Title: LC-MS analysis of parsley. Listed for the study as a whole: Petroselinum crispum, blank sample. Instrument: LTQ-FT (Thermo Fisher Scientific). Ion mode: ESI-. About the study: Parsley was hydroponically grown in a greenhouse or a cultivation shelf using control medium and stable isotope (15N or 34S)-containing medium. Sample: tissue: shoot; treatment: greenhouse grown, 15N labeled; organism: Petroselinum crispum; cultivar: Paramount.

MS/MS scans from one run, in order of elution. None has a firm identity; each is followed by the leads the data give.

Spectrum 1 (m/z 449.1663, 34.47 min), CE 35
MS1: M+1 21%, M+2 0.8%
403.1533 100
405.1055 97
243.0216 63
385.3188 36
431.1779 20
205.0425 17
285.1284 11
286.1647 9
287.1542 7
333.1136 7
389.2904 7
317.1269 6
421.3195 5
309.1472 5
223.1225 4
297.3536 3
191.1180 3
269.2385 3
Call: Tentative composition C19H29O12-. A better scan would help confirm this. Much of the strong signal is not assigned to this ion.

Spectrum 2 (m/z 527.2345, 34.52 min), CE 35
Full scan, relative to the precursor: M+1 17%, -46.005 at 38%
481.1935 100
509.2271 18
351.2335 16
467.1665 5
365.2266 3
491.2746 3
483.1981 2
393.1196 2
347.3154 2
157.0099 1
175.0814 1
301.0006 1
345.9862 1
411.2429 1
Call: Tentative composition C22H39O14-. A better scan would help confirm this.
Peak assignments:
481.1935: C20H33O13-

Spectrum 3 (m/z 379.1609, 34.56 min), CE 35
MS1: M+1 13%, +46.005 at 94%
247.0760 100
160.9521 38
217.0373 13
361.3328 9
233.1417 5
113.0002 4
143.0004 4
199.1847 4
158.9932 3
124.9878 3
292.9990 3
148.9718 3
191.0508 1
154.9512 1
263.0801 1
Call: Tentative composition C16H27O10-. Much of the strong signal is not assigned to this ion.

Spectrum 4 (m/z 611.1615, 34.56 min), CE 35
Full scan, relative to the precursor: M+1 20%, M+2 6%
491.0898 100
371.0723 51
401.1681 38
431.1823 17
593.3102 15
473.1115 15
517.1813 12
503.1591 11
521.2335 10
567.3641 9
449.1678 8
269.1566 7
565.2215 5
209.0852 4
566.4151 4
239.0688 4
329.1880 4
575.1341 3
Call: Tentative composition C27H31O16-. A better scan would help confirm this. Much of the strong signal is not assigned to this ion.

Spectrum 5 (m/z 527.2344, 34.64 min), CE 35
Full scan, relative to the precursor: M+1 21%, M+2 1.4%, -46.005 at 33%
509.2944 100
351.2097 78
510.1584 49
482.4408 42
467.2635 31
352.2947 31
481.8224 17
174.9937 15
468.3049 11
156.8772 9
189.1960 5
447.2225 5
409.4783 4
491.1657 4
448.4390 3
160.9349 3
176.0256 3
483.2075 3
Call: Tentative composition C22H39O14-. Much of the strong signal is not assigned to this ion.

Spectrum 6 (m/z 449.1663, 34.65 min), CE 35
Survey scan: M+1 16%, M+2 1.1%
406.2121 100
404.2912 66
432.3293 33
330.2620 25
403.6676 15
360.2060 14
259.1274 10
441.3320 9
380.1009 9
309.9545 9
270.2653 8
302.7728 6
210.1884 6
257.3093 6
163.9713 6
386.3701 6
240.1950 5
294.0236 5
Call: Tentative composition C19H29O12-. A better scan would help confirm this. Much of the strong signal is not assigned to this ion.

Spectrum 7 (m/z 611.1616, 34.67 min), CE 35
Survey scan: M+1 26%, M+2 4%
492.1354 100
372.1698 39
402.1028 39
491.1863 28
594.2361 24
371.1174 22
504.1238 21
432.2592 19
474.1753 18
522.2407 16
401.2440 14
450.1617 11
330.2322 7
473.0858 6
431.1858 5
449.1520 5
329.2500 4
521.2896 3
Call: Tentative composition C27H31O16-. A better scan would help confirm this. Much of the strong signal is not assigned to this ion.

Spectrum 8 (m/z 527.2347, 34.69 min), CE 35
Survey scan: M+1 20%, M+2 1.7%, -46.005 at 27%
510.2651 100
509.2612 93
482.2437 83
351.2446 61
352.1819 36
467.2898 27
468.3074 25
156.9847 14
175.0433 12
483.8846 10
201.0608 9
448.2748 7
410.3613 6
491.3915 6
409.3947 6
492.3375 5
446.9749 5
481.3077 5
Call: Tentative composition C22H39O14-. A better scan would help confirm this. Much of the strong signal is not assigned to this ion.

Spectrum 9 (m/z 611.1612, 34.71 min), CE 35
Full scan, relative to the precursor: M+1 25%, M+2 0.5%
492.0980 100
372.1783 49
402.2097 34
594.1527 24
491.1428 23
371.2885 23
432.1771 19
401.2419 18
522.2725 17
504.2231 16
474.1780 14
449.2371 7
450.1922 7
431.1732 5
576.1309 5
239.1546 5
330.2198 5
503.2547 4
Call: Tentative composition C27H31O16-. A better scan would help confirm this. Much of the strong signal is not assigned to this ion.

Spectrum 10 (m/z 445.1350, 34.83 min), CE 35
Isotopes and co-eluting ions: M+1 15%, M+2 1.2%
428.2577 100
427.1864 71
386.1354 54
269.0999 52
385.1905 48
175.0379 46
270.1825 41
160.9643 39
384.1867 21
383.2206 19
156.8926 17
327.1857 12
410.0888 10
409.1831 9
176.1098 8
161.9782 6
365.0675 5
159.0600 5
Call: Tentative composition C19H25O12-. A better scan would help confirm this. Much of the strong signal is not assigned to this ion.

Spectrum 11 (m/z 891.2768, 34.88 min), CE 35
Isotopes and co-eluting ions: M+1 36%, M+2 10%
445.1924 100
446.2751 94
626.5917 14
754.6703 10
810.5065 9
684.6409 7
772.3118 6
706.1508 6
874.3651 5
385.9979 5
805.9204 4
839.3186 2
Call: Tentative composition C38H51O24-. A better scan would help confirm this. Much of the strong signal is not assigned to this ion.

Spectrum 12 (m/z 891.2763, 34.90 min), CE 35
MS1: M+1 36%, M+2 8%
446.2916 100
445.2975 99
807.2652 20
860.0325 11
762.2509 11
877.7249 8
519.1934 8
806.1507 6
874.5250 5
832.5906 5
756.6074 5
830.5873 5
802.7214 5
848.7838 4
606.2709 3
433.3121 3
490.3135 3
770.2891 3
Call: Tentative composition C38H51O24-. A better scan would help confirm this.

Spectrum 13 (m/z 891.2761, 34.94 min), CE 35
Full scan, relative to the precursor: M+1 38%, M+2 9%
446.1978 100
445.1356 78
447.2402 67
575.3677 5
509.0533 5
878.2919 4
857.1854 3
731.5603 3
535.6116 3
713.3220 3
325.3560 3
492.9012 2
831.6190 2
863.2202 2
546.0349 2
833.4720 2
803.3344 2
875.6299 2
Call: Tentative composition C38H51O24-. A better scan would help confirm this.
Peak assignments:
445.1356: C19H25O12-
447.2402: C25H35O7-

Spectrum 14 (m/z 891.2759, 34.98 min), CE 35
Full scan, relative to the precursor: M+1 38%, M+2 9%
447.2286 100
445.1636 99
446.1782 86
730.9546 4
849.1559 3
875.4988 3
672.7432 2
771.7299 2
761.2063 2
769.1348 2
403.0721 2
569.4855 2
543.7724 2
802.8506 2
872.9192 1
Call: Tentative composition C38H51O24-. A better scan would help confirm this.

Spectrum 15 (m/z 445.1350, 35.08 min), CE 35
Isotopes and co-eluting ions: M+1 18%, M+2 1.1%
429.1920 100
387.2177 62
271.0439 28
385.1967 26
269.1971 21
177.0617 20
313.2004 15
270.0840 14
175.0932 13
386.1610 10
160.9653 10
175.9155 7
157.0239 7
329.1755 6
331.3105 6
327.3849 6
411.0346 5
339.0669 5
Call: Tentative composition C19H25O12-. A better scan would help confirm this. Much of the strong signal is not assigned to this ion.

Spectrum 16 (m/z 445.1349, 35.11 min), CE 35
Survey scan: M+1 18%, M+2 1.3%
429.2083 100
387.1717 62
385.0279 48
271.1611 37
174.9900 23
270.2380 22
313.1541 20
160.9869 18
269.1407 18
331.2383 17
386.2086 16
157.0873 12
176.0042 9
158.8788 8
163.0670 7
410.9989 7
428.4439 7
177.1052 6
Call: Tentative composition C19H25O12-. A better scan would help confirm this. Much of the strong signal is not assigned to this ion.

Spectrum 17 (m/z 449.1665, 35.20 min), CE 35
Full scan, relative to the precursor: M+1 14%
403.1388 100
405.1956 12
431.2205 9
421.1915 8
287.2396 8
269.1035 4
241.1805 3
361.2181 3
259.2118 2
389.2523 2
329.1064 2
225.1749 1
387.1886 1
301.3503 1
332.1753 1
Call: Tentative composition C19H29O12-. A better scan would help confirm this. Much of the strong signal is not assigned to this ion.

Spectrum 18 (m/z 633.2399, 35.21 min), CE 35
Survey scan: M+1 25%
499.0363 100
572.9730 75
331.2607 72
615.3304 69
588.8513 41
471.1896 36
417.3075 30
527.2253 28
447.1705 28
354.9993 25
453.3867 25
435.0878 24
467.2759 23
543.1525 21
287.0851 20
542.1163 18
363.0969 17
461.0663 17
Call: Tentative composition C28H41O16-. A better scan would help confirm this. Much of the strong signal is not assigned to this ion.

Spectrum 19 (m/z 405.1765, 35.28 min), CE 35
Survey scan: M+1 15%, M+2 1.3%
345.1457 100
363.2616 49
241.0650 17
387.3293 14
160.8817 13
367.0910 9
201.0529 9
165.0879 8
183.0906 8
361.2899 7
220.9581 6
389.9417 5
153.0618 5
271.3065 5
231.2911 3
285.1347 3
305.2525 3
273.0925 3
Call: Tentative composition C18H29O10-. Much of the strong signal is not assigned to this ion.

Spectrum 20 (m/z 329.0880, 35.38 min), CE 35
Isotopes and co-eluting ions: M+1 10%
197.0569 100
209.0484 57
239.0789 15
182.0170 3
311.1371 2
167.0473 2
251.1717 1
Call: Tentative composition C14H17O9-. A better scan would help confirm this. Much of the strong signal is not assigned to this ion.

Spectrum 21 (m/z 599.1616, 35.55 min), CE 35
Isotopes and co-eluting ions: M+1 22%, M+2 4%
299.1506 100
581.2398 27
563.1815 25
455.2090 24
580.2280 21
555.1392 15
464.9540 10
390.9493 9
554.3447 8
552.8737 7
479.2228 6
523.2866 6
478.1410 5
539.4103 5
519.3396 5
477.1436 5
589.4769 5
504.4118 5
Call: Tentative composition C26H31O16-. A better scan would help confirm this.

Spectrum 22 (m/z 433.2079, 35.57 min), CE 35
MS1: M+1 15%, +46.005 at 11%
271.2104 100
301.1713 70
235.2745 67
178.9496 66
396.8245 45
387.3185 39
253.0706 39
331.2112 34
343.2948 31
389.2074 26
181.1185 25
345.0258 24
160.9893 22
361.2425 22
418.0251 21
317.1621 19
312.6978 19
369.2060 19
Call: Tentative composition C20H33O10-. Much of the strong signal is not assigned to this ion.

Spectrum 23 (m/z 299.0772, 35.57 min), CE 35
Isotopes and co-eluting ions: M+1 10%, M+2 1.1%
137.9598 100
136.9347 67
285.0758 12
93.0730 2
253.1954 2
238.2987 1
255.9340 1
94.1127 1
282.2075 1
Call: Tentative composition C13H15O8-. Possibly formed in the source. Much of the strong signal is not assigned to this ion.

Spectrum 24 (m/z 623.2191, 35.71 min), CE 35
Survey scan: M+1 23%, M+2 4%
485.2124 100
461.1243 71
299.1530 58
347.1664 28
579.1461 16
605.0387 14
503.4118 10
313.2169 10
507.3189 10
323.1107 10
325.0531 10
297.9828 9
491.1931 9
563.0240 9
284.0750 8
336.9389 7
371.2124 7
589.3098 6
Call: Unknown.

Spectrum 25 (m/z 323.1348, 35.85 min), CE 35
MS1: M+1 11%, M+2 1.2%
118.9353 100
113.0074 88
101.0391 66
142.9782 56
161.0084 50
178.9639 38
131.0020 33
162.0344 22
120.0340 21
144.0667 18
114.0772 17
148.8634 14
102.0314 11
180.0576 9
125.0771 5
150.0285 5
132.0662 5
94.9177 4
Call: No annotation.
